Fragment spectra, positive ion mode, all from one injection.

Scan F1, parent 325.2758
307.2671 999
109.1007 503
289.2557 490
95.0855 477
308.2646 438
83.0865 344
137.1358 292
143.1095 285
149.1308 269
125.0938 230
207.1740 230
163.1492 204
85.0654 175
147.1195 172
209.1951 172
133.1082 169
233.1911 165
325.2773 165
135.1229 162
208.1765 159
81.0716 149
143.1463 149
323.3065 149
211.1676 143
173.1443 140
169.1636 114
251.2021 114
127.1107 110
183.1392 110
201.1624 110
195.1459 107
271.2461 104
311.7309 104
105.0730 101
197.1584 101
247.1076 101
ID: Best ion formula, uncertain: C20H37O3+. Eluted at 6.1 min.

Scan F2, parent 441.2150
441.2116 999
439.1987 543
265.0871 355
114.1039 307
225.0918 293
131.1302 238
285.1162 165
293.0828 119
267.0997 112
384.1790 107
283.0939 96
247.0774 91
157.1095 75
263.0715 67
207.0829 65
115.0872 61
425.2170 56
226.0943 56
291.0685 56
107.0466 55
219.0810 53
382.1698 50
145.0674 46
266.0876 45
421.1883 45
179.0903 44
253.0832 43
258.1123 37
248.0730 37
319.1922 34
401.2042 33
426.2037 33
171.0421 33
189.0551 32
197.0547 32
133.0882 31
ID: Likely formula C23H28N4O5 ([M+H]+, ion C23H29N4O5+). This scan alone may not settle the call. (p = 0.71). Eluted at 3.2 min.
Annotated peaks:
- 107.0466: C2H7N2O3+
- 114.1039: C5H12N3+
- 115.0872: C5H11N2O+
- 131.1302: C5H15N4+
- 157.1095: C6H13N4O+
- 171.0421: C6H7N2O4+
- 189.0551: C11H9O3+
- 207.0829: C15H11O+
- 219.0810: C16H11O+
- 225.0918: C15H13O2+
- 247.0774: C17H11O2+
- 248.0730: C16H10NO2+
- 253.0832: C11H13N2O5+
- 263.0715: C17H11O3+
- 265.0871: C17H13O3+
- 267.0997: C12H15N2O5+
- 293.0828: C18H13O4+
- 382.1698: C22H24NO5+
- 384.1790: C22H26NO5+
- 441.2116: C23H29N4O5+ precursor

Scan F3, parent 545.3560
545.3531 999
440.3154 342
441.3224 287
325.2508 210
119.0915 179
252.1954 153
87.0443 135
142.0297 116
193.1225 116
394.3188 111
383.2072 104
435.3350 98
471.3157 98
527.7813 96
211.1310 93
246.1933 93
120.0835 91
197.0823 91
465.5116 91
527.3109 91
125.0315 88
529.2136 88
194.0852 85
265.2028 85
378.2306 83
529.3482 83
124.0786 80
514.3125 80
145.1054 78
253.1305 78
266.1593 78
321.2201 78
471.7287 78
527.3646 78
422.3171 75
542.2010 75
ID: Mass differences fit CH5N to 514.3125. By mass alone: 87.0443 C4H7O2+. No formula scored well. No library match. Eluted at 4.6 min.

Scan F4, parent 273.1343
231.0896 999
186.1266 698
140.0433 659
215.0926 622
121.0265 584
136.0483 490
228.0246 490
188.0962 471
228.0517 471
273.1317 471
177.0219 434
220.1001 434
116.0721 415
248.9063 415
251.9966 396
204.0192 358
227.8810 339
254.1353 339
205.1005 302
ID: Best ion formula, uncertain: C13H21O6+. This ion alone may not settle the call. Much of the strong signal is not assigned to this ion. Eluted at 1.9 min.

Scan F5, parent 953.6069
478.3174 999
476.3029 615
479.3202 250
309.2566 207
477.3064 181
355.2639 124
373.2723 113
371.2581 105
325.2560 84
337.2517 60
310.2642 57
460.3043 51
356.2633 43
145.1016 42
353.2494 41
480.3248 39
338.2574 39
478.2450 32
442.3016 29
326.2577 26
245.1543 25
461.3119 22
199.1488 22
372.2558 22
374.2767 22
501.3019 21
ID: The ion is C52H86N2NaO12+. This scan alone may not settle the call. (p = 0.96). Eluted at 4.4 min.
Annotated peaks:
- 145.1016: C11H13+
- 325.2560: C23H33O+
- 356.2633: C23H34NO2+
Structure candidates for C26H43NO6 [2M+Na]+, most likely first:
- 0.30 glycocholic acid, CC(CCC(=O)NCC(=O)O)C1CCC2C3C(O)CC4CC(O)CCC4(C)C3CC(O)C12C
- 0.70 other

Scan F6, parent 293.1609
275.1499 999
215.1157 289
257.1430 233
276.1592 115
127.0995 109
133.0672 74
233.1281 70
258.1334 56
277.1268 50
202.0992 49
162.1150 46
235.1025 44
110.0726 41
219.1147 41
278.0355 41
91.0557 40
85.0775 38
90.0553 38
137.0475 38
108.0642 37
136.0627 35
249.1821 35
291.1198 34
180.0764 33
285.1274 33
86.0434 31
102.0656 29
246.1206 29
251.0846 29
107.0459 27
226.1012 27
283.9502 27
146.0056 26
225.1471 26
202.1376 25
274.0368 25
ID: Mass differences fit H2O to 275.1499, C6H6 to 215.1157. Candidate ion formulas, none certain: C14H21N4O3+ (score 0.86, explains 81%). If right, neutral C14H20N4O3, [M+H]+. Assuming C14H21N4O3+: main product ions: 275.1499 C14H19N4O2+, 257.1430 C14H17N4O+, 233.1281 C13H17N2O2+, 219.1147 C12H15N2O2+, 215.1157 C8H15N4O3+, 202.0992 C11H12N3O+, 110.0726 C5H8N3+. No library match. Eluted at 1.9 min.

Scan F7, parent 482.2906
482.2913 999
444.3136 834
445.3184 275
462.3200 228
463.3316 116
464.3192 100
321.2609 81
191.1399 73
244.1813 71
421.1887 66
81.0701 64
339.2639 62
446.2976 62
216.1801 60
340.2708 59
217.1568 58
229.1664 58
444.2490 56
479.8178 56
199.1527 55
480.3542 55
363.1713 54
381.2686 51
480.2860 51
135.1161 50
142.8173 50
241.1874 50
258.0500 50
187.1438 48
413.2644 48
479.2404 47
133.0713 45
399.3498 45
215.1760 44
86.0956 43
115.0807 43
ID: Best ion formula, uncertain: C27H41NNaO5+. This ion alone may not settle the call. Much of the strong signal is not assigned to this ion. Eluted at 4.7 min.

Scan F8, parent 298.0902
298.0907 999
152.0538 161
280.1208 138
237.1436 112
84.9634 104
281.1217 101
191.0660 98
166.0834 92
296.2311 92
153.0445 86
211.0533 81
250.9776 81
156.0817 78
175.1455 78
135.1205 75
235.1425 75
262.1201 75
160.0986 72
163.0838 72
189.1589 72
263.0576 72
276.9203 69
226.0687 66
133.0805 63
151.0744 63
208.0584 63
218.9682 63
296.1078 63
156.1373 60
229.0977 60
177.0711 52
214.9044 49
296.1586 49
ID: The ion is C11H17NNaO7+. This ion alone may not settle the call. Eluted at 0.8 min.

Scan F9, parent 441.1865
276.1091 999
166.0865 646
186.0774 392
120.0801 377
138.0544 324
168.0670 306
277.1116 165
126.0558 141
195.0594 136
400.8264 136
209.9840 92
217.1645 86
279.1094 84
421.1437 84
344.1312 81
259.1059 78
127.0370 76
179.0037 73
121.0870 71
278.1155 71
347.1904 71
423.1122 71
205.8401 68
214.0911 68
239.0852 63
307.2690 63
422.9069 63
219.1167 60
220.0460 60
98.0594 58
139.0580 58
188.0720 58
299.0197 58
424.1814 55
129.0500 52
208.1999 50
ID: Likely formula C20H28N2O9 ([M+H]+, ion C20H29N2O9+). This scan alone may not settle the call. (p = 0.93). Eluted at 0.8 min.
Annotated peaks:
- 98.0594: C5H8NO+
- 120.0801: C8H10N+
- 121.0870: C5H13O3+
- 126.0558: C6H8NO2+
- 138.0544: C7H8NO2+
- 166.0865: C9H12NO2+
- 168.0670: C8H10NO3+
- 186.0774: C8H12NO4+
- 188.0720: C11H10NO2+
- 214.0911: C6H16NO7+
- 219.1167: C17H15+
- 220.0460: C7H10NO7+
- 239.0852: C19H11+
- 276.1091: C11H18NO7+
- 279.1094: C11H19O8+

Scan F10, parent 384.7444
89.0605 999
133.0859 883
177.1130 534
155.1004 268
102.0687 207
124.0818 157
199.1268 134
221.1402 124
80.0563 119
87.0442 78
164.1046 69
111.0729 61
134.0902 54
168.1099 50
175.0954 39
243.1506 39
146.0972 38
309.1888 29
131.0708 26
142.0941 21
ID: By mass alone: 89.0605 C4H9O2+, 87.0442 C4H7O2+. No formula scored well. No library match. Eluted at 3.3 min.

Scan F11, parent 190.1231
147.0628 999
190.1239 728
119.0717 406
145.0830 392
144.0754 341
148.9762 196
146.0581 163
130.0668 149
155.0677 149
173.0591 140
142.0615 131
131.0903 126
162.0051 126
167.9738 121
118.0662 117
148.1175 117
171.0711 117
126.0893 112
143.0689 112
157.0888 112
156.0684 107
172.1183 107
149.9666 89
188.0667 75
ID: The ion is C12H16NO+. Possibly formed in the source. Eluted at 1.9 min.

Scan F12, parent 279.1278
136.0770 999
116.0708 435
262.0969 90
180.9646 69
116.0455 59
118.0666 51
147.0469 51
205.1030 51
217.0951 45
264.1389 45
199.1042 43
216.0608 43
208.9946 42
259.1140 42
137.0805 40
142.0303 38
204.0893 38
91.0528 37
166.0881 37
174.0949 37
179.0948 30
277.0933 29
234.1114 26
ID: By mass alone: 118.0666 C8H8N+, 116.0708 C5H10NO2+. No formula scored well. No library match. Eluted at 1.8 min.

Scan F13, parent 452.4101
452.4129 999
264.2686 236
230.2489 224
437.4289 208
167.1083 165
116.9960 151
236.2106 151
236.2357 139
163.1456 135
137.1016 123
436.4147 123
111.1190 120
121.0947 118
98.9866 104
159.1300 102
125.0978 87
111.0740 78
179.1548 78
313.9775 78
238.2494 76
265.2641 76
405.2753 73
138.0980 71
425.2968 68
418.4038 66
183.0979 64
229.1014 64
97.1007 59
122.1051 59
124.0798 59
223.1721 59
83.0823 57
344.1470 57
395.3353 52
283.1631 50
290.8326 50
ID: By mass alone: 125.0978 C8H13O+, 97.1007 C7H13+. No formula scored well. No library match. Eluted at 8.3 min.

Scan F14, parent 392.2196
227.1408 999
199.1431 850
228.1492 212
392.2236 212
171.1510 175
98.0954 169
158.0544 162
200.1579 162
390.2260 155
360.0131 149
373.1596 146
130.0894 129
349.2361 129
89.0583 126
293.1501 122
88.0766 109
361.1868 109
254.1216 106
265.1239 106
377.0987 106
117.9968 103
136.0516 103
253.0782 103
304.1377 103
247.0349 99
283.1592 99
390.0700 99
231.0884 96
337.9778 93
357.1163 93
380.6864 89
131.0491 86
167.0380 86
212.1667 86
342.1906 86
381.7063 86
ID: By mass alone: 98.0954 C6H12N+, 88.0766 C4H10NO+. No formula scored well. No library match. Eluted at 2.9 min.

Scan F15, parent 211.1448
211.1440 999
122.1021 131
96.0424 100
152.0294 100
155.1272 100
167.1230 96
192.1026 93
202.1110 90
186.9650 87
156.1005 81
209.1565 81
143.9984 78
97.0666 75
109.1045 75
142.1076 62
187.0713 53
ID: Best ion formula, uncertain: C11H19N2O2+. This ion alone may not settle the call. Eluted at 2.1 min.

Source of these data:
Species: Homo sapiens
Acquired on: maXis
Study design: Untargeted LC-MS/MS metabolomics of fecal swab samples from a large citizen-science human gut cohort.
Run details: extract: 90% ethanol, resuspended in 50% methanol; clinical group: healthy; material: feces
Title: AmericanGut3K dataset
Keywords: Fecal
